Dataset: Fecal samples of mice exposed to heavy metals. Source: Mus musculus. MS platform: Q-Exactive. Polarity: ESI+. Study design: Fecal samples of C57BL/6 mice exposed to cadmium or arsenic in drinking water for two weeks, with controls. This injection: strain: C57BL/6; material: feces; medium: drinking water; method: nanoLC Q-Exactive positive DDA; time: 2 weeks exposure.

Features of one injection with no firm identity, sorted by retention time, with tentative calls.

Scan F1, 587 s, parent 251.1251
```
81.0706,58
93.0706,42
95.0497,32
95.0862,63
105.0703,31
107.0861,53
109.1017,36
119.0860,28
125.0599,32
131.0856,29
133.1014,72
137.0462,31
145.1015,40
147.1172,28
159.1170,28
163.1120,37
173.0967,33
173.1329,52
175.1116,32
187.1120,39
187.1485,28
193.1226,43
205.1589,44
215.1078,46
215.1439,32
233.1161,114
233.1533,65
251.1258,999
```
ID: Mass differences fit H2O to 233.1161. By mass alone: 109.1017 C8H13+, 107.0861 C8H11+, 95.0862 C7H11+, 95.0497 C6H7O+, 93.0706 C7H9+, 81.0706 C6H9+. No confident formula. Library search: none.

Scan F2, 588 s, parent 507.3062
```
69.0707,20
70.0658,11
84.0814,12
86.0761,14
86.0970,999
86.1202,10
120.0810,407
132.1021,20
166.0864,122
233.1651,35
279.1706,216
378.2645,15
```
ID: By mass alone: 120.0810 C8H10N+, 86.0970 C5H12N+. Commonly read as 120.0810 (phenylalanine immonium), 86.0970 (leucine or isoleucine immonium), though other structures fit. Tentative formulas, best first: C27H43N2O7+ (score 0.24, explains 94%). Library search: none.

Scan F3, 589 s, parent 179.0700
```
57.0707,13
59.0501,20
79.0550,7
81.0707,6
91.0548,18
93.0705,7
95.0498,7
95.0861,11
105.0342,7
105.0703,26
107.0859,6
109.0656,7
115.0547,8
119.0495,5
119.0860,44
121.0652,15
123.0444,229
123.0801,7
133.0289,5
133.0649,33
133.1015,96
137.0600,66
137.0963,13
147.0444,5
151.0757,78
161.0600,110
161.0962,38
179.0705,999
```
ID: Ion C10H11O3+, likely [M+H]+ of C10H10O3; structure open. Estimated probability 0.76.
Fragment ions: 179.0705: C10H11O3+ precursor; 161.0600: C10H9O2+ (H2O lost); 151.0757: C9H11O2+ (CO lost); 137.0600: C8H9O2+ (C2H2O lost); 133.0649: C9H9O+ (CH2O2 lost); 123.0444: C7H7O2+ (C3H4O lost); 121.0652: C8H9O+ (C2H2O2 lost); 105.0703: C8H9+ (C2H2O3 lost); 95.0861: C7H11+ (C3O3 lost); 91.0548: C7H7+ (C3H4O3 lost); 59.0501: C3H7O+ (C7H4O2 lost)

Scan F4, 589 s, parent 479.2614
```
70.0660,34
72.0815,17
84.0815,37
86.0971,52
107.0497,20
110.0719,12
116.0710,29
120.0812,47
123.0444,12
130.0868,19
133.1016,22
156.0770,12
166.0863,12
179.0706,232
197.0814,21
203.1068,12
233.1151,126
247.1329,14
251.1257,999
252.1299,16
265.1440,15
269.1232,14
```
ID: Best ion formula, uncertain: C24H40NaO8+. This ion alone may not settle the call. Estimated probability 0.78.
Fragment ions: 251.1257: C12H20NaO4+; 233.1151: C12H18NaO3+; 179.0706: C10H11O3+

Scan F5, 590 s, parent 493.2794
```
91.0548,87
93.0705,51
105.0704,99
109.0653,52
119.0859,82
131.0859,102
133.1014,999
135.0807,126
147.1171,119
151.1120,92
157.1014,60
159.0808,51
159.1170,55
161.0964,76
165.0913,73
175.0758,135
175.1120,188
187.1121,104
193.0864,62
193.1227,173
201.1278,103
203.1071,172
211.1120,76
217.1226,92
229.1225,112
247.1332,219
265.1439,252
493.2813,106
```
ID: Best ion formula, uncertain: C27H41O8+. Estimated probability 0.81.
Fragment ions: 493.2813: C27H41O8+ precursor; 265.1439: C15H21O4+; 247.1332: C15H19O3+; 229.1225: C15H17O2+; 217.1226: C14H17O2+; 211.1120: C15H15O+; 203.1071: C13H15O2+; 201.1278: C14H17O+; 193.1227: C12H17O2+; 193.0864: C11H13O3+; 187.1121: C13H15O+; 175.1120: C12H15O+; 175.0758: C11H11O2+; 165.0913: C10H13O2+; 161.0964: C11H13O+; 159.1170: C12H15+; 159.0808: C11H11O+; 157.1014: C12H13+; 151.1120: C10H15O+; 147.1171: C11H15+; 135.0807: C9H11O+; 133.1014: C10H13+; 131.0859: C10H11+; 119.0859: C9H11+; 109.0653: C7H9O+; 105.0704: C8H9+; 93.0705: C7H9+; 91.0548: C7H7+

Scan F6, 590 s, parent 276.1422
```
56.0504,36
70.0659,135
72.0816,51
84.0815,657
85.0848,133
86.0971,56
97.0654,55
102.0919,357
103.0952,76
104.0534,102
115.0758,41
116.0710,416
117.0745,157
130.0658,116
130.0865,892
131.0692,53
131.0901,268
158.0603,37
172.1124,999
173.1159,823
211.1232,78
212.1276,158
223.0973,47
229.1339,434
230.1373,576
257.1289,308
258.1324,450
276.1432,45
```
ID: Mass differences fit H2O to 258.1324, CH2O2 to 230.1373, CH2O2 + H2O to 212.1276. By mass alone: 172.1124 C12H14N+, 130.0658 C9H8N+, 97.0654 C6H9O+, 86.0971 C5H12N+, 84.0815 C5H10N+, 72.0816 C4H10N+, 70.0659 C4H8N+. Commonly read as 84.0815 (lysine or pipecolate immonium), though other structures fit. No confident formula. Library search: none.

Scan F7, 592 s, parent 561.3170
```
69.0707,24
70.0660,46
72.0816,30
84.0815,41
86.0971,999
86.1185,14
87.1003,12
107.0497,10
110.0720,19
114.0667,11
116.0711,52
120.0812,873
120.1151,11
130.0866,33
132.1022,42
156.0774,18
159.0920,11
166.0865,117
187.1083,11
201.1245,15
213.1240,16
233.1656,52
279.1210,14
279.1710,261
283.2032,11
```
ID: By mass alone: 120.0812 C8H10N+, 116.0711 C5H10NO2+, 86.0971 C5H12N+. Commonly read as 120.0812 (phenylalanine immonium), 86.0971 (leucine or isoleucine immonium), though other structures fit. Tentative formulas, best first: C30H45N2O8+ (score 0.20, explains 89%). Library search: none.

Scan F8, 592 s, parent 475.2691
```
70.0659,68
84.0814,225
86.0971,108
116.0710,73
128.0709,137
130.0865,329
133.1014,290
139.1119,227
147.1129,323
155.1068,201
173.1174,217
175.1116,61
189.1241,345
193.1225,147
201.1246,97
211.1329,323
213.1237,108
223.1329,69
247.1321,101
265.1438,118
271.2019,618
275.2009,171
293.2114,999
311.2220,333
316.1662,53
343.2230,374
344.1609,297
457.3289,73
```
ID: By mass alone: 147.1129 C6H15N2O2+, 133.1014 C10H13+, 116.0710 C5H10NO2+, 86.0971 C5H12N+, 84.0814 C5H10N+, 70.0659 C4H8N+. Commonly read as 84.0814 (lysine or pipecolate immonium), though other structures fit. No confident formula. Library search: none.

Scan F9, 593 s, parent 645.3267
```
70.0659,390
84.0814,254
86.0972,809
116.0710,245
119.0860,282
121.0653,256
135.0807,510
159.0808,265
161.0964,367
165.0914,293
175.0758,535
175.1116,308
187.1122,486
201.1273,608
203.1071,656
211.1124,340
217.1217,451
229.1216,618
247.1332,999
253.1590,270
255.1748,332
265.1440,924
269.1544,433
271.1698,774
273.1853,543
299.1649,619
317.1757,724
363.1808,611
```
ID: By mass alone: 119.0860 C9H11+, 116.0710 C5H10NO2+, 86.0972 C5H12N+, 84.0814 C5H10N+, 70.0659 C4H8N+. Commonly read as 86.0972 (leucine or isoleucine immonium), 84.0814 (lysine or pipecolate immonium), 70.0659 (proline immonium), though other structures fit. No confident formula. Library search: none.

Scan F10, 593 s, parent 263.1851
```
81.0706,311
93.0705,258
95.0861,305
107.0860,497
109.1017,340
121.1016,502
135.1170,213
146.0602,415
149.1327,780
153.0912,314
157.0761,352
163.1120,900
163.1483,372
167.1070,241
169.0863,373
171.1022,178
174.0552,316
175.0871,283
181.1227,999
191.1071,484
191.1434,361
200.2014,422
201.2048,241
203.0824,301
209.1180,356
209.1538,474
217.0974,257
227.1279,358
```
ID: Mass differences fit 3 H2O to 209.1538. By mass alone: 121.1016 C9H13+, 109.1017 C8H13+, 107.0860 C8H11+, 95.0861 C7H11+, 93.0705 C7H9+, 81.0706 C6H9+. No confident formula. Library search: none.

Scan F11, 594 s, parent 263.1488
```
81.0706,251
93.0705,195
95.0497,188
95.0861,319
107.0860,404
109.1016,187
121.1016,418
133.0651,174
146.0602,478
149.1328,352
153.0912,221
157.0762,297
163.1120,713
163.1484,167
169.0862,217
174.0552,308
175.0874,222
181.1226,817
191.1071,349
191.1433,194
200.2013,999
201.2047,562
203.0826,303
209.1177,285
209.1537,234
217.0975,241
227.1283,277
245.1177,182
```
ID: Best ion formula, uncertain: C12H23O6+. Estimated probability 0.63.
Fragment ions: 227.1283: C12H19O4+ (2 H2O lost); 209.1177: C12H17O3+ (3 H2O lost); 191.1071: C12H15O2+ (H8O4 lost); 181.1226: C11H17O2+ (CH6O4 lost); 169.0862: C9H13O3+ (C3H10O3 lost); 163.1120: C11H15O+ (CH8O5 lost); 153.0912: C9H13O2+ (C3H10O4 lost); 149.1328: C11H17+ (CH6O6 lost); 133.0651: C9H9O+ (C3H14O5 lost); 121.1016: C9H13+ (C3H10O6 lost); 109.1016: C8H13+ (C4H10O6 lost); 107.0860: C8H11+ (C4H12O6 lost); 95.0861: C7H11+ (C5H12O6 lost); 95.0497: C6H7O+ (C6H16O5 lost); 93.0705: C7H9+ (C5H14O6 lost); 81.0706: C6H9+ (C6H14O6 lost)

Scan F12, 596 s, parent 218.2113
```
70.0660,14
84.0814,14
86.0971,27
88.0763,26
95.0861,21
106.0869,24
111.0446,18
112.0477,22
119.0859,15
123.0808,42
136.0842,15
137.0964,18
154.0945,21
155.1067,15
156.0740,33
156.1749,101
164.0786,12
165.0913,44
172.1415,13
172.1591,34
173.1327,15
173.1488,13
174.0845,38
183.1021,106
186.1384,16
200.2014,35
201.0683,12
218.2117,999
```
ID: Best ion formula, uncertain: C12H28NO2+.

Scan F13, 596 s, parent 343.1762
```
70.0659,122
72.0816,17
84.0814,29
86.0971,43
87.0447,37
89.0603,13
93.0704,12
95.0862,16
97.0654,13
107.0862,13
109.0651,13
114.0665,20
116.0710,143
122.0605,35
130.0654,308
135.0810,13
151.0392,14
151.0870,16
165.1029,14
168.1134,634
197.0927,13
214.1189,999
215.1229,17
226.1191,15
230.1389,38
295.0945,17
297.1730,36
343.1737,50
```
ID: Ion C18H23N4O3+, likely [M+H]+ of C18H22N4O3; structure open. Estimated probability 0.73.
Fragment ions: 214.1189: C9H16N3O3+ (C9H7N lost); 168.1134: C8H14N3O+ (C10H9NO2 lost); 130.0654: C9H8N+; 116.0710: C5H10NO2+; 86.0971: C5H12N+; 70.0659: C4H8N+

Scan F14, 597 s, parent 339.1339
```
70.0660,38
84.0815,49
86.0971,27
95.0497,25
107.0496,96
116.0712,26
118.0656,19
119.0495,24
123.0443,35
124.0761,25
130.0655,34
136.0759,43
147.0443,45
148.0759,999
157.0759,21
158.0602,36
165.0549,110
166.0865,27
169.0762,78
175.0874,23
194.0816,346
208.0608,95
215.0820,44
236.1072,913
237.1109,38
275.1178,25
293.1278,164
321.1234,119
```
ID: Ion C19H19N2O4+, likely [M+H]+ of C19H18N2O4; structure open. Estimated probability 0.87.
Fragment ions: 321.1234: C19H17N2O3+ (H2O lost); 293.1278: C18H17N2O2+ (CH2O2 lost); 236.1072: C16H14NO+ (C3H5NO3 lost); 215.0820: C12H11N2O2+ (C7H8O2 lost); 208.0608: C10H10NO4+ (C9H9N lost); 194.0816: C10H12NO3+ (C9H7NO lost); 169.0762: C11H9N2+ (C8H10O4 lost); 165.0549: C9H9O3+ (C10H10N2O lost); 148.0759: C9H10NO+ (C10H9NO3 lost); 147.0443: C9H7O2+ (C10H12N2O2 lost); 136.0759: C8H10NO+; 107.0496: C7H7O+; 84.0815: C5H10N+
Chance of each structure for C19H18N2O4 [M+H]+: O=C(CNC(Cc1ccc(O)cc1)C(=O)O)c1c[nH]c2ccccc12 (in silico) (0.11); not listed (0.89)

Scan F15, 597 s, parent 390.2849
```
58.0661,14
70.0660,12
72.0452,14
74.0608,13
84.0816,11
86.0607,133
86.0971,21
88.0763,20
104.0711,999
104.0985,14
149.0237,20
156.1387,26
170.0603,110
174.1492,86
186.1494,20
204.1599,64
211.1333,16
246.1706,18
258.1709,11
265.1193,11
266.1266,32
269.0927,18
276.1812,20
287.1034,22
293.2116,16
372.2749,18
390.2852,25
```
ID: Best ion formula, uncertain: C20H40NO6+. The call may need more than this one scan. Estimated probability 0.59.
Fragment ions: 390.2852: C20H40NO6+ precursor; 204.1599: C10H22NO3+ (C10H18O3 lost); 174.1492: C9H20NO2+

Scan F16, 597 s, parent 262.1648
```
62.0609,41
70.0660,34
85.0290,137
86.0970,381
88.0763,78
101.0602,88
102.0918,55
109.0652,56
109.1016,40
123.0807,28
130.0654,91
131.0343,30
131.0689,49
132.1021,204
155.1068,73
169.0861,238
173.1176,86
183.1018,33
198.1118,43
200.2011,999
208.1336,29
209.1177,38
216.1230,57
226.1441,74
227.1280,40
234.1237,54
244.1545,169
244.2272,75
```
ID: Best ion formula, uncertain: C12H24NO5+. Estimated probability 0.62.
Fragment ions: 244.1545: C12H22NO4+ (H2O lost); 226.1441: C12H20NO3+ (2 H2O lost); 216.1230: C10H18NO4+ (C2H6O lost); 173.1176: C9H17O3+ (C3H7NO2 lost); 169.0861: C9H13O3+ (C3H11NO2 lost); 155.1068: C9H15O2+ (C3H9NO3 lost); 132.1021: C6H14NO2+ (C6H10O3 lost); 130.0654: C9H8N+ (C3H16O5 lost); 109.1016: C8H13+ (C4H11NO5 lost); 109.0652: C7H9O+ (C5H15NO4 lost); 102.0918: C5H12NO+ (C7H12O4 lost); 101.0602: C5H9O2+ (C7H15NO3 lost); 88.0763: C4H10NO+ (C8H14O4 lost); 86.0970: C5H12N+ (C7H12O5 lost); 85.0290: C4H5O2+ (C8H19NO3 lost); 62.0609: C2H8NO+

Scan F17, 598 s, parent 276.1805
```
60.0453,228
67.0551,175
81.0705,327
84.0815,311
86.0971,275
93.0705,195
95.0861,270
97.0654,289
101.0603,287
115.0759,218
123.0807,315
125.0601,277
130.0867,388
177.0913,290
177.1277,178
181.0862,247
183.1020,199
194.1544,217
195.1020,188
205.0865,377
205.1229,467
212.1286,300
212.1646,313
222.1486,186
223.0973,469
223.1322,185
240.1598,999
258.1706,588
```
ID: Ion C13H26NO5+, likely [M+H]+ of C13H25NO5; structure open. Estimated probability 0.78.
Fragment ions: 258.1706: C13H24NO4+ (H2O lost); 240.1598: C13H22NO3+ (2 H2O lost); 222.1486: C13H20NO2+ (3 H2O lost); 212.1646: C12H22NO2+ (CH2O2 + H2O lost); 212.1286: C11H18NO3+ (C2H8O2 lost); 205.1229: C13H17O2+ (H9NO3 lost); 195.1020: C11H15O3+ (C2H11NO2 lost); 194.1544: C12H20NO+ (CH6O4 lost); 183.1020: C10H15O3+ (C3H11NO2 lost); 181.0862: C10H13O3+ (C3H13NO2 lost); 177.1277: C12H17O+ (CH9NO4 lost); 177.0913: C11H13O2+ (C2H13NO3 lost); 130.0867: C6H12NO2+ (C7H14O3 lost); 125.0601: C7H9O2+ (C6H17NO3 lost); 123.0807: C8H11O+ (C5H15NO4 lost); 115.0759: C6H11O2+ (C7H15NO3 lost); 101.0603: C5H9O2+ (C8H17NO3 lost); 97.0654: C6H9O+ (C7H17NO4 lost); 95.0861: C7H11+ (C6H15NO5 lost); 93.0705: C7H9+ (C6H17NO5 lost); 86.0971: C5H12N+ (C8H14O5 lost); 84.0815: C5H10N+ (C8H16O5 lost); 81.0705: C6H9+ (C7H17NO5 lost); 67.0551: C5H7+; 60.0453: C2H6NO+

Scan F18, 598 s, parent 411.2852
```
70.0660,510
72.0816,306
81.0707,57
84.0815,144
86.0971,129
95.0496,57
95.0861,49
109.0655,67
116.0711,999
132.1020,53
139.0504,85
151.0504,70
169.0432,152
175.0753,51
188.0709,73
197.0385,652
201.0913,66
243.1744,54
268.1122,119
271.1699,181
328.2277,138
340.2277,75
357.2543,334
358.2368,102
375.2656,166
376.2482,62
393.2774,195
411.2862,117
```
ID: Best ion formula, uncertain: C22H39N2O5+. Estimated probability 0.63.
Fragment ions: 411.2862: C22H39N2O5+ precursor; 393.2774: C22H37N2O4+ (H2O lost); 376.2482: C22H34NO4+ (H2O + NH3 lost); 375.2656: C22H35N2O3+ (2 H2O lost); 357.2543: C22H33N2O2+ (3 H2O lost); 340.2277: C22H30NO2+ (H9NO3 lost); 328.2277: C21H30NO2+ (CH9NO3 lost); 201.0913: C13H13O2+; 188.0709: C11H10NO2+; 175.0753: C11H11O2+; 151.0504: C7H7N2O2+; 139.0504: C6H7N2O2+; 132.1020: C6H14NO2+; 116.0711: C5H10NO2+; 109.0655: C7H9O+; 95.0861: C7H11+; 95.0496: C6H7O+; 86.0971: C5H12N+; 84.0815: C5H10N+; 81.0707: C6H9+; 72.0816: C4H10N+; 70.0660: C4H8N+

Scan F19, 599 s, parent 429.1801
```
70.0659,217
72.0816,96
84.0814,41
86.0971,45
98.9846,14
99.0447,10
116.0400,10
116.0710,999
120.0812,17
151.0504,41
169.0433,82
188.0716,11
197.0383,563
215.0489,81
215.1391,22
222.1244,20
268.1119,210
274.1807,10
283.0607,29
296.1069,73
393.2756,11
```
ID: Best ion formula, uncertain: C18H29N4O6S+. Estimated probability 0.66.
Fragment ions: 296.1069: C13H18N3O3S+ (C5H11NO3 lost); 268.1119: C12H18N3O2S+ (C6H11NO4 lost); 169.0433: C7H9N2OS+; 151.0504: C7H7N2O2+; 116.0710: C5H10NO2+; 86.0971: C5H12N+; 84.0814: C5H10N+; 72.0816: C4H10N+; 70.0659: C4H8N+
